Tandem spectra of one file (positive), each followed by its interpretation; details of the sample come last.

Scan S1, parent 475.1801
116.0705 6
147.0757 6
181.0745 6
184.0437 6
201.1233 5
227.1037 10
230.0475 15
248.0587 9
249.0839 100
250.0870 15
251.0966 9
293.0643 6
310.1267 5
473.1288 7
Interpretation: Tentatively PyroGlu-Pro, O=C1CCC(C(=O)N2CCCC2C(=O)O)N1 or a related isomer (C10H14N2O4, [2M+Na]+). Likely class: Carboxylic acids and derivatives. Another ion of the same compound would help confirm this. (p = 0.51). Retention time: 36 s.
Peaks:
- m/z 310.1267 C13H21NNaO6+ (loss of C7H7N3O2)
- m/z 293.0643 C12H14NaO7+ (loss of C8H14N4O)
- m/z 251.0966 C5H16N4NaO6+
- m/z 249.0839 C7H13N4O6+
- m/z 227.1037 C10H15N2O4+
- m/z 201.1233 C9H17N2O3+
- m/z 181.0745 C10H10N2Na+
- m/z 116.0705 C5H10NO2+

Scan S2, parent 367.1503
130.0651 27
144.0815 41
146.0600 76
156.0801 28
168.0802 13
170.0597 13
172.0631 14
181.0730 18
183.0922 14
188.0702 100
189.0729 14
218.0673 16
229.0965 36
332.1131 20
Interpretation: [M+H]+ of C17H22N2O7, probably 1-beta-D-Glucopyranosyl-L-tryptophan, NC(Cc1cn(C2OC(CO)C(O)C(O)C2O)c2ccccc12)C(=O)O. Likely class: Nucleoside and nucleotide analogues. (p = 0.71). Retention time: 43 s.
Peaks:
- m/z 332.1131 C17H18NO6+ (loss of H2O + NH3)
- m/z 218.0673 C8H12NO6+ (loss of C9H11NO)
- m/z 188.0702 C11H10NO2+ (loss of C6H13NO5)
- m/z 183.0922 C12H11N2+ (loss of C5H12O7)
- m/z 181.0730 C9H11NO3+•
- m/z 172.0631 C10H8N2O+•
- m/z 170.0597 C11H8NO+ (loss of C6H15NO6)
- m/z 168.0802 C12H10N+ (loss of C5H13NO7)
- m/z 156.0801 C11H10N+
- m/z 146.0600 C9H8NO+
- m/z 144.0815 C10H10N+
- m/z 130.0651 C9H8N+ indolylmethyl (quinolinium)
Possible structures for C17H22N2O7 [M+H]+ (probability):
- 1-beta-D-Glucopyranosyl-L-tryptophan, NC(Cc1cn(C2OC(CO)C(O)C(O)C2O)c2ccccc12)C(=O)O (0.71)
- Tryptophan 2-C-mannoside, NC(Cc1c(C2OC(CO)C(O)C(O)C2O)[nH]c2ccccc12)C(=O)O (0.09)
- not listed (0.20)

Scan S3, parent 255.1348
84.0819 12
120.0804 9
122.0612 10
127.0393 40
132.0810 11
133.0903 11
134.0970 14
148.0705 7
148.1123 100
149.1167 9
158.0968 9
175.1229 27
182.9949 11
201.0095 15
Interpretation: Ion C12H19N2O4+, likely [M+H]+ of C12H18N2O4; structure open. (p = 0.84). Retention time: 47 s.
Peaks:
- m/z 175.1229 C11H15N2+ (loss of CH4O4)
- m/z 158.0968 C11H12N+ (loss of CH7NO4)
- m/z 148.1123 C10H14N+ (loss of C2H5NO4)
- m/z 134.0970 C9H12N+ (loss of C3H7NO4)
- m/z 132.0810 C9H10N+ (loss of C3H9NO4)
- m/z 127.0393 C6H7O3+ (loss of C6H12N2O)
- m/z 122.0612 C7H8NO+ (loss of C5H11NO3)
- m/z 120.0804 C8H10N+ (loss of C4H9NO4)
- m/z 84.0819 C5H10N+ (loss of C7H9NO4)
Possible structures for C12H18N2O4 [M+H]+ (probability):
- pyrraline, NC(CCCCn1c(C=O)ccc1CO)C(=O)O (0.30)
- not listed (0.70)

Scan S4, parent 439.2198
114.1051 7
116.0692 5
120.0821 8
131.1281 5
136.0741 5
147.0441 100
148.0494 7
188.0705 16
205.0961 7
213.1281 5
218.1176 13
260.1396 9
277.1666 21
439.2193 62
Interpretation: Ion C20H31N4O7+, likely [M+H]+ of C20H30N4O7; structure open. A better scan would help confirm this. (p = 0.89). Retention time: 62 s.
Peaks:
- m/z 277.1666 C14H21N4O2+ (loss of C6H10O5)
- m/z 260.1396 C14H18N3O2+ (loss of C6H13NO5)
- m/z 218.1176 C13H16NO2+
- m/z 213.1281 C15H17O+
- m/z 188.0705 C11H10NO2+
- m/z 147.0441 C9H7O2+
Possible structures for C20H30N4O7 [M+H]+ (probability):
- N=C(N)NCCCCNC(=O)C=Cc1ccc(OC2OC(CO)C(O)C(O)C2O)cc1 (in silico) (0.16)
- not listed (0.84)

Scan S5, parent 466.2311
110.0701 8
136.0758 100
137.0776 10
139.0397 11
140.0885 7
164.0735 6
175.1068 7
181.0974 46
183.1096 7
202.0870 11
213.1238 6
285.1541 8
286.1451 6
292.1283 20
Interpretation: Low-mass fragments fit 139.0397 C7H7O3+, 136.0758 C8H10NO+. Commonly read as 136.0758 (tyrosine immonium), though other structures fit. Retention time: 83 s.

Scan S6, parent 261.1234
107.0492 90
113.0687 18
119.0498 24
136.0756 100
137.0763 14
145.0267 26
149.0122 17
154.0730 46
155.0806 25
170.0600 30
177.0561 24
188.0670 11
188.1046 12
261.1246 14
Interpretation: Mass differences fit C3H9NO2 to 170.0600. Low-mass fragments fit 136.0756 C8H10NO+, 107.0492 C7H7O+. Commonly read as 136.0756 (tyrosine immonium), though other structures fit. Retention time: 91 s.

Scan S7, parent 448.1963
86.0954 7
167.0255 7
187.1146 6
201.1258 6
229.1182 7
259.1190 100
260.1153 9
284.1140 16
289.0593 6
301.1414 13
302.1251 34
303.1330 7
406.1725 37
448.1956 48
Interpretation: [M+H]+ of C19H25N7O6; best candidate, uncertain: NC1=NC2NCC(CNc3ccc(C(=O)NC(CCC(=O)O)C(=O)O)cc3)NC2C(=O)N1. Likely class: Carboxylic acids and derivatives. (p = 0.55). Retention time: 118 s.
Peaks:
- m/z 448.1956 C19H26N7O6+ precursor
- m/z 406.1725 C18H24N5O6+ (loss of CH2N2)
- m/z 302.1251 C14H16N5O3+ (loss of C5H10N2O3)
- m/z 301.1414 C14H17N6O2+ (loss of C5H9NO4)
- m/z 260.1153 C12H14N5O2+ (loss of C7H12N2O4)
- m/z 229.1182 C10H17N2O4+
Possible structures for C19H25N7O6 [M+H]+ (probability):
- NC1=NC2NCC(CNc3ccc(C(=O)NC(CCC(=O)O)C(=O)O)cc3)NC2C(=O)N1 (0.55)
- not listed (0.45)

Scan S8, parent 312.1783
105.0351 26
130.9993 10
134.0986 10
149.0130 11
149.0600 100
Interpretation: Candidate ion formulas, none certain: C14H25F3NO3+ (56% of fragment height). Retention time: 139 s.

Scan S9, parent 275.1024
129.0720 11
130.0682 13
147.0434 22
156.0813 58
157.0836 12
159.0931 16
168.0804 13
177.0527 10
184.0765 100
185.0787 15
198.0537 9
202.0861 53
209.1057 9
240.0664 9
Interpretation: Candidate ion formulas, none certain: C14H15N2O4+ (42% of fragment height). Low-mass fragments fit 156.0813 C11H10N+. Retention time: 179 s.

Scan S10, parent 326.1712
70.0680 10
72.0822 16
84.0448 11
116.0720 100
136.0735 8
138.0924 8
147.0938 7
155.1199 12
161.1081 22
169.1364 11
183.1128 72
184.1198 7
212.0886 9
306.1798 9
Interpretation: Tentative composition C15H24N3O5+. This spectrum alone may not be enough to confirm it. Retention time: 184 s.

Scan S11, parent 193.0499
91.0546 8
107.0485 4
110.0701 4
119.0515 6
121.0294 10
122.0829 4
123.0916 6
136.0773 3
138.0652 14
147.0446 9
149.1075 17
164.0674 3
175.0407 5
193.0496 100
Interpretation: Mass differences fit CH2O2 to 147.0446, C3H2O3 to 107.0485. Low-mass fragments fit 91.0546 C7H7+. Commonly read as 91.0546 (benzyl or tropylium), though other structures fit. Retention time: 193 s.

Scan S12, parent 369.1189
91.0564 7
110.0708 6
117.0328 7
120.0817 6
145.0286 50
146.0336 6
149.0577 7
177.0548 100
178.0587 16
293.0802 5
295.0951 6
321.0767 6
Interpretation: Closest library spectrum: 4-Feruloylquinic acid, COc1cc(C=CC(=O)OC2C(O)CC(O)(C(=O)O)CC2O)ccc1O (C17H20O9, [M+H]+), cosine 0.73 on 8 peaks; too weak to name it. Retention time: 204 s.

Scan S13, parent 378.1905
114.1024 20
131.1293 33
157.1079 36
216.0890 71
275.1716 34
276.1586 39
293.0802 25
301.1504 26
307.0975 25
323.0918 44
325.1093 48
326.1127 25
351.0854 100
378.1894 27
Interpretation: Low-mass fragments fit 131.1293 C5H15N4+, 114.1024 C5H12N3+. Retention time: 209 s.

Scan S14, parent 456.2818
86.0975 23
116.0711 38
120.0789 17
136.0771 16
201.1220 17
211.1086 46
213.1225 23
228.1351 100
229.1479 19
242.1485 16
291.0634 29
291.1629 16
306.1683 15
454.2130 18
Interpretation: Tentative composition C21H38N5O6+. (p = 0.77). Retention time: 212 s.
Peaks:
- m/z 306.1683 C15H22N4O3+•
- m/z 228.1351 C10H18N3O3+
- m/z 213.1225 C8H15N5O2+•
- m/z 211.1086 C10H15N2O3+
- m/z 116.0711 C5H10NO2+
- m/z 86.0975 C5H12N+

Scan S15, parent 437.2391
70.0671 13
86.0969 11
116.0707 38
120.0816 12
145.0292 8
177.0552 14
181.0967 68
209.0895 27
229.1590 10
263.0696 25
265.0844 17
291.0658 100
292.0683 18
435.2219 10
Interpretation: The ion is C21H33N4O6+. A better scan would help confirm this. Retention time: 223 s.

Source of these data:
Source given for the study: food fermentation metagenome
MS platform: maXis
Preparation in this study: Ethanol extraction of fermented liquids; C18 reversed-phase UHPLC, Bruker maXis Impact, positive polarity LC-MS/MS.
Study design: Untargeted LC-MS/MS metabolomics of commercial and homemade fermented beverages and related liquid foods (beer, wine, kombucha, spirits, kefir and others) from the Global FoodOmics project. Samples differ by product type and there is no experimental intervention.
Extract: ethanol
Method: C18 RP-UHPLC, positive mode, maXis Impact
Study: GFOP - Food - Plate3 fermentedLQ
